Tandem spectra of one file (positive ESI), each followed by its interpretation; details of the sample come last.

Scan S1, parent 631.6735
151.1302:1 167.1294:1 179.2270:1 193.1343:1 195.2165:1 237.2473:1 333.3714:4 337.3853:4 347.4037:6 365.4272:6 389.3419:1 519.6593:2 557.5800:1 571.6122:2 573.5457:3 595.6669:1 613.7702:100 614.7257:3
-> Composition C44H87O+; not identified further. A better scan would help confirm this. Retention 73.5 min.

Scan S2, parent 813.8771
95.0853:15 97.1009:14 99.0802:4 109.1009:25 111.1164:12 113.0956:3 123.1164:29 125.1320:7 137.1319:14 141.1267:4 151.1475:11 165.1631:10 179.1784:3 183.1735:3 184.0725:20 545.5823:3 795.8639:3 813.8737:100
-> Neutral losses: H2O to 795.8639. Small ions: 165.1631 C12H21+, 151.1475 C11H19+, 137.1319 C10H17+, 125.1320 C9H17+, 123.1164 C9H15+, 111.1164 C8H15+, 109.1009 C8H13+, 97.1009 C7H13+, 95.0853 C7H11+. Retention 73.6 min.

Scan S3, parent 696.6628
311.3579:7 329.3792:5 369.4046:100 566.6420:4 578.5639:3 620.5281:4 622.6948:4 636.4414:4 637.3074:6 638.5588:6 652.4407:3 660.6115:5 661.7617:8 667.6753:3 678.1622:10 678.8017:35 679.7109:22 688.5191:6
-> Best ion formula, uncertain: C47H86NO2+. A better scan would help confirm this. Retention 73.6 min.

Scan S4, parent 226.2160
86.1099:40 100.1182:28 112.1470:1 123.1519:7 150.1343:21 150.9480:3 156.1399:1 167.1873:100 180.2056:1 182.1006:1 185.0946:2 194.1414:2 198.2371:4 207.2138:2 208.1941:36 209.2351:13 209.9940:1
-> Best ion formula, uncertain: C14H28NO+. A better scan would help confirm this. Some main peaks are unassigned, so the spectrum may be mixed. Retention 73.8 min.

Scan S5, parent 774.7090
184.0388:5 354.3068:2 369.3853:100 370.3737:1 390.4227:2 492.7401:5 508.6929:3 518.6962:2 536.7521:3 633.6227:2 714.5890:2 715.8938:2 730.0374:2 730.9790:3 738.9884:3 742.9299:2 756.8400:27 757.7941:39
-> Best ion formula, uncertain: C53H92NO2+. A better scan would help confirm this. Retention 73.8 min.

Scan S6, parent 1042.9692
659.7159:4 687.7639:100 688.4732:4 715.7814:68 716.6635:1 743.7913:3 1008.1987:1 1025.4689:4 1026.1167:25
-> Best ion formula, uncertain: C67H128NO6+. A better scan would help confirm this. Estimated probability 0.77. Retention 73.9 min.

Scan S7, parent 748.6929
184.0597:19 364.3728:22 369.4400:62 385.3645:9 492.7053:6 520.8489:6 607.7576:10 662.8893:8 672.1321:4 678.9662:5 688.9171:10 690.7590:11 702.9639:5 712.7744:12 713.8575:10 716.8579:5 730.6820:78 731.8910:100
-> Best ion formula, uncertain: C51H90NO2+. A better scan would help confirm this. Retention 73.9 min.

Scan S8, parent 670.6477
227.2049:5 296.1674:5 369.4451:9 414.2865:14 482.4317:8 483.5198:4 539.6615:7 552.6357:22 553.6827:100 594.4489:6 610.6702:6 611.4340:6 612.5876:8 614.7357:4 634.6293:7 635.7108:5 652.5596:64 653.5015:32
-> Best ion formula, uncertain: C45H84NO2+. A better scan would help confirm this. Retention 73.9 min.

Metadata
Species: Homo sapiens
MS platform: LTQ Orbitrap Velos
Study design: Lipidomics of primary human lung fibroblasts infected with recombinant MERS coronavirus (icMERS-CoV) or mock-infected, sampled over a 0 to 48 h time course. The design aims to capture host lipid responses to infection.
Material: primary lung fibroblasts
Time: 0 h
Treatment: mock infection (control)
Method: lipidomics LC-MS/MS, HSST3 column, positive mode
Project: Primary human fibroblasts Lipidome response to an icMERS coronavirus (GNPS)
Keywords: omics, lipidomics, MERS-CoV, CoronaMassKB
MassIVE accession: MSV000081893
